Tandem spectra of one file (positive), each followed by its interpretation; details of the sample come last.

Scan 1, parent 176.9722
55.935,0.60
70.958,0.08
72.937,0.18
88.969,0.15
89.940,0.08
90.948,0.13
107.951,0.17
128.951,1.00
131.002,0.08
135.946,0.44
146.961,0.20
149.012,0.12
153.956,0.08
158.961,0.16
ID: Likely inorganic or metal-containing ion. Confidence 0.80. It comes off at 7.2 min.

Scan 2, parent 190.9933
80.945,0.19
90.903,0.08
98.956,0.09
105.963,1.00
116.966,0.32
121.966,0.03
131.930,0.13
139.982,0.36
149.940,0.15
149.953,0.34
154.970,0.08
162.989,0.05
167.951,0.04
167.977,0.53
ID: Likely inorganic or metal-containing ion. Confidence 0.80. It comes off at 7.2 min.

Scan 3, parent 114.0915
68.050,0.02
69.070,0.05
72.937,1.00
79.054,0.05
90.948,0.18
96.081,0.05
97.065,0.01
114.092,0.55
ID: Ion formula probably C6H12NO+. Some main peaks are unassigned, so the spectrum may be mixed. It comes off at 7.2 min.

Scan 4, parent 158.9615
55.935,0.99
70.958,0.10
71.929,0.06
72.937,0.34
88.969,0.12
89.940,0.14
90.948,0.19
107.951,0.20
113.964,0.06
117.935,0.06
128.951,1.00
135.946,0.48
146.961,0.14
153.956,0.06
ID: Likely inorganic or metal-containing ion. Confidence 0.80. It comes off at 7.2 min.

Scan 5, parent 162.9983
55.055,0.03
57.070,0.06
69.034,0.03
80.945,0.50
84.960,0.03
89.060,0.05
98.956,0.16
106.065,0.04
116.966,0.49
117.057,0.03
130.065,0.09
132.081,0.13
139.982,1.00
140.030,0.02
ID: Likely inorganic or metal-containing ion. A better scan would help confirm this. Confidence 0.78. It comes off at 7.2 min.

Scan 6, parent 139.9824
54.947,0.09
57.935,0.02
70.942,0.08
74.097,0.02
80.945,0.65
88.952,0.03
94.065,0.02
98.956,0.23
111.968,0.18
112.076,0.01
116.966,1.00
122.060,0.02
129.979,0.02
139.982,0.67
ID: Likely inorganic or metal-containing ion. Confidence 0.80. It comes off at 7.2 min.

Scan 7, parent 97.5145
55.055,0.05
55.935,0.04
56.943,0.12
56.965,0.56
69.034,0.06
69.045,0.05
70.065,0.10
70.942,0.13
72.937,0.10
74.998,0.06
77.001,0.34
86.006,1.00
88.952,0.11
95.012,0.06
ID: Formula: undetermined. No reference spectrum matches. It comes off at 7.2 min.

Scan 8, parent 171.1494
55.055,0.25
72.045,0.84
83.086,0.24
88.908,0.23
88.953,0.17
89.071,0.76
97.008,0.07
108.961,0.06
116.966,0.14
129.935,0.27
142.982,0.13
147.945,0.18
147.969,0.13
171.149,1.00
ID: C9H19N2O+; most likely C9H18N2O as [M+H]+. No structure assigned. Confidence 0.87. It comes off at 7.2 min.
Possible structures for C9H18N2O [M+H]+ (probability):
  20% 3-Cyclohexyl-1,1-dimethylurea, CN(C)C(=O)NC1CCCCC1
  80% not listed
Peak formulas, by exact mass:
  55.055 C4H7+
  72.045 C3H6NO+
  83.086 C6H11+
  89.071 C3H9N2O+
  171.149 precursor

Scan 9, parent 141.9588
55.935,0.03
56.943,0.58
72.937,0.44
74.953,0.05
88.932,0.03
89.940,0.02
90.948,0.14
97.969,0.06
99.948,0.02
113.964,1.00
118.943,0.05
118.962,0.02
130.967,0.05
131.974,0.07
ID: Likely inorganic or metal-containing ion. Confidence 0.80. It comes off at 7.2 min.

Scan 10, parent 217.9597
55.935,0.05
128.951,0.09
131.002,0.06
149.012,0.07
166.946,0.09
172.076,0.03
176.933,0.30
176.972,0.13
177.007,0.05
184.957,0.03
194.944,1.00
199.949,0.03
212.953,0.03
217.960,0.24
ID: Likely salt cluster ion: C4H7NO3NaK2+. Confidence 0.97. It comes off at 7.2 min.

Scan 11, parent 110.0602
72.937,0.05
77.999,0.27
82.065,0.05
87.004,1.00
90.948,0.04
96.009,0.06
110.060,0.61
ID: Ion formula probably C6H8NO+. Some main peaks are unassigned, so the spectrum may be mixed. It comes off at 7.2 min.

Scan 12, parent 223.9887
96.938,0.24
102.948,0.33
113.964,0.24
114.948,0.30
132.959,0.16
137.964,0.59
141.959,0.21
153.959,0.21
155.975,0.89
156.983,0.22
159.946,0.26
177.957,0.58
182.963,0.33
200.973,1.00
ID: Likely inorganic or metal-containing ion. Confidence 0.80. It comes off at 7.3 min.

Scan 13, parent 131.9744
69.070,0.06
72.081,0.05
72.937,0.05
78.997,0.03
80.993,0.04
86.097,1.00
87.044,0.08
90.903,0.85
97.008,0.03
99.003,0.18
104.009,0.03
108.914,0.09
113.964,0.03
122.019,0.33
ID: Formula: undetermined. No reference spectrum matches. It comes off at 7.3 min.

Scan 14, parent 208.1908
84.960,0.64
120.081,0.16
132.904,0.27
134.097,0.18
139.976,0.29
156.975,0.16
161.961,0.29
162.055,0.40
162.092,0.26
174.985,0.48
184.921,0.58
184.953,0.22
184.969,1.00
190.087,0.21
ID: Ion formula probably C10H26NO3+. The call may need more than this one scan. Some main peaks are unassigned, so the spectrum may be mixed. It comes off at 7.3 min.

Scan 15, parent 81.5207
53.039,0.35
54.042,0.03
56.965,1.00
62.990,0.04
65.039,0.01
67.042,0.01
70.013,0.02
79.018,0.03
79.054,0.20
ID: Formula: undetermined. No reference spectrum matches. It comes off at 7.3 min.

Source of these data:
Mass spectrometer: Q Exactive
Run type: blank
Method: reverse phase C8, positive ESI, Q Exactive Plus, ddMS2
Data set: Mice GIMap Large-Intestine Positive
